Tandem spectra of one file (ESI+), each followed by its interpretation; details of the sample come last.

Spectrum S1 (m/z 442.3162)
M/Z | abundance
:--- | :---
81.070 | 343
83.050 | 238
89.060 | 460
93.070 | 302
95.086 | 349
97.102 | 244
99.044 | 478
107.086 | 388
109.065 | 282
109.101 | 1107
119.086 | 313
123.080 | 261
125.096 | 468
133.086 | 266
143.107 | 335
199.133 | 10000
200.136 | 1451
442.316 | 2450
Tentative composition C24H44NO6+. (p = 0.59). Elutes at 234 s.
Fragment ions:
  442.316: C24H44NO6+ (precursor)
  199.133: C11H19O3+
  125.096: C8H13O+
  109.101: C8H13+
  99.044: C5H7O2+
Chance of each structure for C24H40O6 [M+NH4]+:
  5% GEX1Q5, CC(=CC=CC(C)CC1(C)OC1C(C)C(O)C(C)O)C1OC(CC(=O)O)CCC1C
  4% CC(=O)OCC=C1CCC(OC(C)=O)C(C)(CCCC(C)C(O)CC=C(C)C)OC1
  3% C=C(C)CCC(O)C(C)CCCC1(C)OCC(=CCOC(C)=O)CCC1OC(C)=O
  88% not listed

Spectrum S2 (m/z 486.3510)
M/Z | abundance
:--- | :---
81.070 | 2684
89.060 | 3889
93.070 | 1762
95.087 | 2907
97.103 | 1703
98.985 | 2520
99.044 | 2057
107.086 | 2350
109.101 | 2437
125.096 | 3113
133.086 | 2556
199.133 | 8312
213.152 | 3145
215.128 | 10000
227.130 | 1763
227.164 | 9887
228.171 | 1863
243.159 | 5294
Fragments with one fitting formula: 125.096 C8H13O+, 109.101 C8H13+, 107.086 C8H11+, 99.044 C5H7O2+, 93.070 C7H9+, 89.060 C4H9O2+, 81.070 C6H9+. Possible markers: 89.060 (polyethylene glycol unit). Formula: undetermined. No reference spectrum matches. Elutes at 248 s.

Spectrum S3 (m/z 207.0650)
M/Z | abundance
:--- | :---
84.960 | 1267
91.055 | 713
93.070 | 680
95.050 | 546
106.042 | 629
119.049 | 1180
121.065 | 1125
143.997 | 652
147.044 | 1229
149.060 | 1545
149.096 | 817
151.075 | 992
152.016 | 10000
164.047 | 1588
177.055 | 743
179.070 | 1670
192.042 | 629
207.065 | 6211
Ion formula C11H11O4+; adduct and structure open. Elutes at 249 s.

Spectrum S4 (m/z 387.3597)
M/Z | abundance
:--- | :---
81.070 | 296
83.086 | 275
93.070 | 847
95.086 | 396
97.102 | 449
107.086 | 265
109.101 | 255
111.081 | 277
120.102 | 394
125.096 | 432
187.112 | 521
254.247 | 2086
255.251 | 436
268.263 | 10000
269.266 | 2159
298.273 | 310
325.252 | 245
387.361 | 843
Tentatively CCCCCCCCCCCCCC(=O)NCCC[N+](C)(C)CC(O)CO or a related isomer (C22H47N2O3, [M]+). (p = 0.68). Elutes at 291 s.
Fragment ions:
  387.361: C22H47N2O3+ (precursor)
  268.263: C17H34NO+ (C5H13NO2 lost)
  254.247: C16H32NO+ (C6H15NO2 lost)
  125.096: C8H13O+
  97.102: C7H13+
  93.070: C7H9+
Chance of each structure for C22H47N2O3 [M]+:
  68% CCCCCCCCCCCCCC(=O)NCCC[N+](C)(C)CC(O)CO
  32% not listed

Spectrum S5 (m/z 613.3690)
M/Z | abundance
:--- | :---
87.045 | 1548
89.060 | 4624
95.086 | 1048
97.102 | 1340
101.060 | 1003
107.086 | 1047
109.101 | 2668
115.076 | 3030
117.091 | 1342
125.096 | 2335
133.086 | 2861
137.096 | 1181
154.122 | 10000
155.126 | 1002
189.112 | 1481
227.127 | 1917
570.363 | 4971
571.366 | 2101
Likely formula C31H52N2O10 ([M+H]+, ion C31H53N2O10+). (p = 0.76). Elutes at 282 s.
Fragment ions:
  570.363: C30H52NO9+ (HNCO lost)
  227.127: C12H19O4+
  189.112: C9H17O4+
  154.122: C9H16NO+
  137.096: C9H13O+
  125.096: C8H13O+
  117.091: C6H13O2+
  115.076: C6H11O2+
  109.101: C8H13+
  107.086: C8H11+
  101.060: C5H9O2+
  97.102: C7H13+
  95.086: C7H11+
  89.060: C4H9O2+
  87.045: C4H7O2+

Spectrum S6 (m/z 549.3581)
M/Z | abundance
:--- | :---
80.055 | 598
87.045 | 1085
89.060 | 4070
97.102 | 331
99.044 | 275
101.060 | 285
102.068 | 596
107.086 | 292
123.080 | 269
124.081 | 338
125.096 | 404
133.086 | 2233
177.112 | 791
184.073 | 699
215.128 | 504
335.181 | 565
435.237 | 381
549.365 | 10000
Fragments with one fitting formula: 107.086 C8H11+, 101.060 C5H9O2+, 99.044 C5H7O2+, 97.102 C7H13+, 89.060 C4H9O2+, 87.045 C4H7O2+. Possible markers: 89.060 (polyethylene glycol unit). Formula: undetermined. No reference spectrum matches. Elutes at 237 s.

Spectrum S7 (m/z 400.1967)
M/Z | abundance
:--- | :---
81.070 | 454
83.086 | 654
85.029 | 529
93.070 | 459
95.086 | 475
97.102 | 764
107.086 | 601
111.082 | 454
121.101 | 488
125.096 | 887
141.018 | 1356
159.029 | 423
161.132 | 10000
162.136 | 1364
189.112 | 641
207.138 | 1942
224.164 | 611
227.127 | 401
Tentatively CC(C)Cc1ccc(C(C)C(=O)OC2OC(C(=O)O)C(O)C(O)C2O)cc1 or a related isomer (C19H26O8, [M+NH4]+). Class: Organooxygen compounds. (p = 0.66). Elutes at 244 s.
Fragment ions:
  227.127: C12H19O4+ (C7H11NO4 lost)
  224.164: C13H22NO2+ (C6H8O6 lost)
  207.138: C13H19O2+ (C6H11NO6 lost)
  189.112: C9H17O4+
  161.132: C12H17+
  159.029: C6H7O5+
  141.018: C6H5O4+
  125.096: C8H13O+
  121.101: C9H13+
  107.086: C8H11+
  97.102: C7H13+
  95.086: C7H11+
  93.070: C7H9+
  85.029: C4H5O2+
  83.086: C6H11+
  81.070: C6H9+
Chance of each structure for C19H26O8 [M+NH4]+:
  66% CC(C)Cc1ccc(C(C)C(=O)OC2OC(C(=O)O)C(O)C(O)C2O)cc1
  34% not listed

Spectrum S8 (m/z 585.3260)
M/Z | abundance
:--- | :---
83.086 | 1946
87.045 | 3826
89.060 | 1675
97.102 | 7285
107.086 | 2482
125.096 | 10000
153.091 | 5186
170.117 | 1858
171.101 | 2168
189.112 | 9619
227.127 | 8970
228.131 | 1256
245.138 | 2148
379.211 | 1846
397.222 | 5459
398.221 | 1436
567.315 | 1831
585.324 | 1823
Tentative composition C30H49O11+. Elutes at 294 s.
Fragment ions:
  585.324: C30H49O11+ (precursor)
  567.315: C30H47O10+ (H2O lost)
  397.222: C21H33O7+ (C9H16O4 lost)
  379.211: C21H31O6+
  245.138: C12H21O5+
  227.127: C12H19O4+
  189.112: C9H17O4+
  171.101: C9H15O3+
  153.091: C9H13O2+
  125.096: C8H13O+
  107.086: C8H11+
  97.102: C7H13+
  89.060: C4H9O2+
  87.045: C4H7O2+
  83.086: C6H11+

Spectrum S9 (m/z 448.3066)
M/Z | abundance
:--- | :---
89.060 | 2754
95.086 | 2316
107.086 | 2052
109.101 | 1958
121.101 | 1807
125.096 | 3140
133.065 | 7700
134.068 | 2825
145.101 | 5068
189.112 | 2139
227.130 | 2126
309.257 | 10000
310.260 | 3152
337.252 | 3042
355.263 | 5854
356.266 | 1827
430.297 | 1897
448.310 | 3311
Likely formula C26H41NO5 ([M+H]+, ion C26H42NO5+). (p = 0.84). Elutes at 252 s.
Fragment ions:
  448.310: C26H42NO5+ (precursor)
  430.297: C26H40NO4+ (H2O lost)
  355.263: C24H35O2+ (C2H7NO3 lost)
  337.252: C24H33O+ (C2H9NO4 lost)
  309.257: C23H33+ (C3H9NO5 lost)
  227.130: C15H17NO+•
  189.112: C9H17O4+
  145.101: C11H13+
  133.065: C9H9O+
  125.096: C8H13O+
  121.101: C9H13+
  109.101: C8H13+
  107.086: C8H11+
  95.086: C7H11+
Chance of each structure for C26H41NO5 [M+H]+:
  15% CC(CCC(=O)NCC(=O)O)C1CCC2C3CCC4CC(O)CCC4(C)C3CC(=O)C12C (in silico)
  85% not listed

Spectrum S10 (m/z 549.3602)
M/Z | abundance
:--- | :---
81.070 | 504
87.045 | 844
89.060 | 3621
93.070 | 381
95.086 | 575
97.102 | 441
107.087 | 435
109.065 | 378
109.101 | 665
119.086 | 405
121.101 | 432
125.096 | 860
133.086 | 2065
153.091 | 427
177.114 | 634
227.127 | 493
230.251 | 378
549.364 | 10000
[M+Na]+ of C26H54O10; best candidate, uncertain: CCCCCCCCOCCOCCOCCOCCOCCOCCOCCOCCOCCO. This ion alone may not settle the call. (p = 0.57). Elutes at 291 s.
Fragment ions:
  549.364: C26H54NaO10+ (precursor)
  227.127: C12H19O4+
  153.091: C9H13O2+
  125.096: C8H13O+
  121.101: C9H13+
  119.086: C9H11+
  109.101: C8H13+
  109.065: C7H9O+
  97.102: C7H13+
  95.086: C7H11+
  93.070: C7H9+
  89.060: C4H9O2+
  87.045: C4H7O2+
  81.070: C6H9+

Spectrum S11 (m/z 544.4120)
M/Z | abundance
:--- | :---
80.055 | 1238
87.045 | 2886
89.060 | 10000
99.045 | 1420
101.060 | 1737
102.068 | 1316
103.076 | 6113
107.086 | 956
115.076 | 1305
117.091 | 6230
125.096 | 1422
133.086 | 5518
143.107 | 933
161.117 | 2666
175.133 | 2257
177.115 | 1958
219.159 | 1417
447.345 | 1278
Fragments with one fitting formula: 125.096 C8H13O+, 117.091 C6H13O2+, 115.076 C6H11O2+, 107.086 C8H11+, 103.076 C5H11O2+, 101.060 C5H9O2+, 89.060 C4H9O2+, 87.045 C4H7O2+. Possible markers: 89.060 (polyethylene glycol unit). Formula: undetermined. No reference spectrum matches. Elutes at 235 s.

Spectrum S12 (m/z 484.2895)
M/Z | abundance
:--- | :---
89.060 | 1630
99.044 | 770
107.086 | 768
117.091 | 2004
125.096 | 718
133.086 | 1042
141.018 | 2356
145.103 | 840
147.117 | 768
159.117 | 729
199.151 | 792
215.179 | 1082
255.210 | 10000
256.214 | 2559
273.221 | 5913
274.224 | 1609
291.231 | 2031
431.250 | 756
Likely Androsterone glucuronide, CC12CCC3C(CCC4CC(OC5OC(C(=O)O)C(O)C(O)C5O)CCC43C)C1CCC2=O or a close isomer (C25H38O8, [M+NH4]+). Class: Steroids and steroid derivatives. (p = 0.72). Elutes at 238 s.
Fragment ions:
  291.231: C19H31O2+ (C6H11NO6 lost)
  273.221: C19H29O+
  255.210: C19H27+
  215.179: C16H23+
  159.117: C12H15+
  147.117: C11H15+
  141.018: C6H5O4+
  125.096: C8H13O+
  117.091: C6H13O2+
  107.086: C8H11+
  99.044: C5H7O2+
  89.060: C4H9O2+
Chance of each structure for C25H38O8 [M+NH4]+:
  72% Androsterone glucuronide, CC12CCC3C(CCC4CC(OC5OC(C(=O)O)C(O)C(O)C5O)CCC43C)C1CCC2=O
  5% 5alpha-dihydrotestosterone 17-O-(beta-glucuronate), CC12CCC(=O)CC1CCC1C2CCC2(C)C(OC3OC(C(=O)O)C(O)C(O)C3O)CCC12
  23% not listed

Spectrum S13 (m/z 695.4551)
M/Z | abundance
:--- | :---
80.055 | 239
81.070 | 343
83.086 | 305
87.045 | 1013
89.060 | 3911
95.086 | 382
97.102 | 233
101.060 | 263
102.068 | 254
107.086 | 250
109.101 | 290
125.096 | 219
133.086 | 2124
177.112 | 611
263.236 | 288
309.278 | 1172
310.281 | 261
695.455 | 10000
Tentative composition C33H68NaO13+. This ion alone may not settle the call. (p = 0.72). Elutes at 304 s.
Fragment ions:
  695.455: C33H68NaO13+ (precursor)
  263.236: C18H31O+
  125.096: C8H13O+
  109.101: C8H13+
  107.086: C8H11+
  101.060: C5H9O2+
  97.102: C7H13+
  95.086: C7H11+
  89.060: C4H9O2+
  87.045: C4H7O2+
  83.086: C6H11+
  81.070: C6H9+

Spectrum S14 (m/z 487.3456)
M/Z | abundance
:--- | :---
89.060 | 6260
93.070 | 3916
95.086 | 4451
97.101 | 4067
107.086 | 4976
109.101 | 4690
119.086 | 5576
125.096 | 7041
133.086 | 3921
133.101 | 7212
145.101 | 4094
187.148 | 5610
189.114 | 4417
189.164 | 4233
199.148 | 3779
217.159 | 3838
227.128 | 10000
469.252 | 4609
Fragments with one fitting formula: 145.101 C11H13+, 125.096 C8H13O+, 119.086 C9H11+, 109.101 C8H13+, 107.086 C8H11+, 97.101 C7H13+, 95.086 C7H11+, 93.070 C7H9+, 89.060 C4H9O2+. Possible markers: 89.060 (polyethylene glycol unit). Formula: undetermined. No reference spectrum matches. Elutes at 255 s.

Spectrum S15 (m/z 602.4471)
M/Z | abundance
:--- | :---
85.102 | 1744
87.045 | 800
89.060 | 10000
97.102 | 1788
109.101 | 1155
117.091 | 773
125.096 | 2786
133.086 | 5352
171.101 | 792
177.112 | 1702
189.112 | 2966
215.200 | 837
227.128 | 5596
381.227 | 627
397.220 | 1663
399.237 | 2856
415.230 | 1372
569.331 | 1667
Tentative composition C29H64NO11+. (p = 0.63). Elutes at 303 s.
Fragment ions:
  227.128: C12H19O4+
  215.200: C13H27O2+
  189.112: C9H17O4+
  171.101: C9H15O3+
  125.096: C8H13O+
  117.091: C6H13O2+
  109.101: C8H13+
  97.102: C7H13+
  89.060: C4H9O2+
  87.045: C4H7O2+
  85.102: C6H13+
Chance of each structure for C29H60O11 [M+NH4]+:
  38% CCCCCCCCCOCCOCCOCCOCCOCCOCCOCCOCCOCCOCCO
  62% not listed

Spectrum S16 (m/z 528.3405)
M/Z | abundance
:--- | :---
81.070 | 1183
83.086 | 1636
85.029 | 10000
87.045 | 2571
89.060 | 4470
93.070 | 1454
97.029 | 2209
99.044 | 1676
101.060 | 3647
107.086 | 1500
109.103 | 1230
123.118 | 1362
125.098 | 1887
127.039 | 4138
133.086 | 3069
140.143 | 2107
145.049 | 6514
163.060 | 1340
Tentative composition C24H50NO11+. A better scan would help confirm this. (p = 0.81). Elutes at 265 s.
Fragment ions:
  163.060: C6H11O5+
  145.049: C6H9O4+
  127.039: C6H7O3+
  107.086: C8H11+
  101.060: C5H9O2+
  99.044: C5H7O2+
  97.029: C5H5O2+
  93.070: C7H9+
  89.060: C4H9O2+
  87.045: C4H7O2+
  85.029: C4H5O2+
  83.086: C6H11+
  81.070: C6H9+

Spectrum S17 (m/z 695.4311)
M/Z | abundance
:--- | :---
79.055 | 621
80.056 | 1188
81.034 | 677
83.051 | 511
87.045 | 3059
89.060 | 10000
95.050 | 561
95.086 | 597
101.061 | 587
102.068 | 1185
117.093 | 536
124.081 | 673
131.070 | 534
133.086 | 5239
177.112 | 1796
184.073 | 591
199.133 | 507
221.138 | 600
Fragments with one fitting formula: 95.086 C7H11+, 95.050 C6H7O+, 89.060 C4H9O2+, 87.045 C4H7O2+, 81.034 C5H5O+, 79.055 C6H7+. Possible markers: 89.060 (polyethylene glycol unit). Formula: undetermined. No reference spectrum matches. Elutes at 248 s.

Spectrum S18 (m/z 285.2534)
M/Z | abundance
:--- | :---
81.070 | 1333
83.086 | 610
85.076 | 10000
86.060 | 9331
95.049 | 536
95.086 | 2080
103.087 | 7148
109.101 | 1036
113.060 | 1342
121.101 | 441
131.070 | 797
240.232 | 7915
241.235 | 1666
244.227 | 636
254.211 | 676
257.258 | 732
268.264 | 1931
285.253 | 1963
Likely formula C16H32N2O2 ([M+H]+, ion C16H33N2O2+). (p = 0.87). Elutes at 296 s.
Fragment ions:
  285.253: C16H33N2O2+ (precursor)
  257.258: C15H33N2O+ (CO lost)
  254.211: C15H28NO2+ (CH5N lost)
  244.227: C14H30NO2+ (C2H3N lost)
  240.232: C15H30NO+ (CH3NO lost)
  121.101: C9H13+ (C7H20N2O2 lost)
  113.060: C6H9O2+ (C10H24N2 lost)
  109.101: C8H13+ (C8H20N2O2 lost)
  103.087: C4H11N2O+ (C12H22O lost)
  95.086: C7H11+ (C9H22N2O2 lost)
  95.049: C6H7O+ (C10H26N2O lost)
  86.060: C4H8NO+ (C12H25NO lost)
  85.076: C4H9N2+
  83.086: C6H11+
  81.070: C6H9+
Chance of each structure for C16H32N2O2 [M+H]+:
  16% N-(4-amino-4-oxobutyl)dodecanamide, CCCCCCCCCCCC(=O)NCCCC(N)=O
  4% CCCCCCCCCCCC(=O)NCCCNC=O (in silico)
  80% not listed

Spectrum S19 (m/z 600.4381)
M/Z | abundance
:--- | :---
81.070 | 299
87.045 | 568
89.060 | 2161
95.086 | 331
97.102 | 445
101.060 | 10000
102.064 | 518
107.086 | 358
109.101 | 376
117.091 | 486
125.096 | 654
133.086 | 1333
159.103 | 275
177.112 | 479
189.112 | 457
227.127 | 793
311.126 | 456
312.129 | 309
Fragments with one fitting formula: 101.060 C5H9O2+, 89.060 C4H9O2+, 87.045 C4H7O2+. Possible markers: 89.060 (polyethylene glycol unit). Formula: undetermined. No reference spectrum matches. Elutes at 298 s.

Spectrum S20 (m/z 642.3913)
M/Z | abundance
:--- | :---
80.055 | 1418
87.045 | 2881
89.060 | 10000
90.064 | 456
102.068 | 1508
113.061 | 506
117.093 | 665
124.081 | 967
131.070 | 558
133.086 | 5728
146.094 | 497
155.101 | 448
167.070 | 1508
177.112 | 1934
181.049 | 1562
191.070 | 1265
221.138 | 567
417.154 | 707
Fragments with one fitting formula: 89.060 C4H9O2+, 87.045 C4H7O2+. Possible markers: 89.060 (polyethylene glycol unit). Formula: undetermined. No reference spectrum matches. Elutes at 233 s.

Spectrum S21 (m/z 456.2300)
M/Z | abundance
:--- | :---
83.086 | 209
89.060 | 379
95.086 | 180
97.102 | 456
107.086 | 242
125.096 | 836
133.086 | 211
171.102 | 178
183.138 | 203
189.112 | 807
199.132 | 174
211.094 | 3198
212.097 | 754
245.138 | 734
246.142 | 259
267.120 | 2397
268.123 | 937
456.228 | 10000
Fragments with one fitting formula: 107.086 C8H11+, 97.102 C7H13+, 95.086 C7H11+, 89.060 C4H9O2+, 83.086 C6H11+. Formula: undetermined. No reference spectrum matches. Elutes at 239 s.

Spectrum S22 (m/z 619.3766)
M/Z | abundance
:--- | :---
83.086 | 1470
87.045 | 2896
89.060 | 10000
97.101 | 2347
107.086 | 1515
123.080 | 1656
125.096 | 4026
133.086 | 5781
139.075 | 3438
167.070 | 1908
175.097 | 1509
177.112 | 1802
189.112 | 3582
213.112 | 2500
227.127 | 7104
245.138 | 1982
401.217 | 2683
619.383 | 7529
Fragments with one fitting formula: 107.086 C8H11+, 97.101 C7H13+, 89.060 C4H9O2+, 87.045 C4H7O2+, 83.086 C6H11+. Possible markers: 89.060 (polyethylene glycol unit). Formula: undetermined. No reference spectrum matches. Elutes at 259 s.

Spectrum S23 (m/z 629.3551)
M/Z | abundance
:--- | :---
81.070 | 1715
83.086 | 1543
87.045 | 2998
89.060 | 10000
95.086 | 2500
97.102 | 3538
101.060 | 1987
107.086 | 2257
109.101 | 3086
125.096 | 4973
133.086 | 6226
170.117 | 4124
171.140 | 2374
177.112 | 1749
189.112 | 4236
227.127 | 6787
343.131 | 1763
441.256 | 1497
Fragments with one fitting formula: 125.096 C8H13O+, 109.101 C8H13+, 107.086 C8H11+, 101.060 C5H9O2+, 97.102 C7H13+, 95.086 C7H11+, 89.060 C4H9O2+, 87.045 C4H7O2+, 83.086 C6H11+, 81.070 C6H9+. Possible markers: 89.060 (polyethylene glycol unit). Formula: undetermined. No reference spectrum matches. Elutes at 298 s.

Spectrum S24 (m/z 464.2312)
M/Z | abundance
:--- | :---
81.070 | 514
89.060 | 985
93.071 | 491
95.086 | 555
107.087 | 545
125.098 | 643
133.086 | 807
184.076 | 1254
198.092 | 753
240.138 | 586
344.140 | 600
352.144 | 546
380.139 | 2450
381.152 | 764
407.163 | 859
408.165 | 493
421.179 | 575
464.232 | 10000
Fragments with one fitting formula: 95.086 C7H11+, 89.060 C4H9O2+, 81.070 C6H9+. Possible markers: 89.060 (polyethylene glycol unit). Formula: undetermined. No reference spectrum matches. Elutes at 266 s.

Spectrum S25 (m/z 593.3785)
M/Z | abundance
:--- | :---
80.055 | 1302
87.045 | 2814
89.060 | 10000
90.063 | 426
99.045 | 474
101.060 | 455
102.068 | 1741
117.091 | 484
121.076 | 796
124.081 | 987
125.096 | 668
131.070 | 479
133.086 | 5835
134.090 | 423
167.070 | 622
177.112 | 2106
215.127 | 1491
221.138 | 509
Fragments with one fitting formula: 121.076 C7H9N2+, 89.060 C4H9O2+, 87.045 C4H7O2+. Possible markers: 89.060 (polyethylene glycol unit). Candidate ion formulas, none certain: C32H53N2O8+ (score 0.18, explains 84%). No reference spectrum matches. Elutes at 236 s.

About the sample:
Source given for the study: environmental samples
MS platform: Q Exactive
Extract: 50% ethanol swab
Material: surface swab
Setting: roommates apartment
Dataset: MS Human Habitat Group 4
